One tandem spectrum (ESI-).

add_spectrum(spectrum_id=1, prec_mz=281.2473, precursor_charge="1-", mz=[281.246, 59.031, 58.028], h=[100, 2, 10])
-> Best ion formula, uncertain: C18H33O2-. The spectrum may be mixed. Eluted at 98 s. CE 35.

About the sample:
Source: Mus musculus
Acquired on: Thermo Q Exactive Orbitrap
Material: maternal serum
Health: diabetic pregnancy (hyperglycemic)
Genotype: Akita diabetic dam
Treatment: 13C-glucose infusion of dam for 3 hours
Time: embryonic day 18
Study: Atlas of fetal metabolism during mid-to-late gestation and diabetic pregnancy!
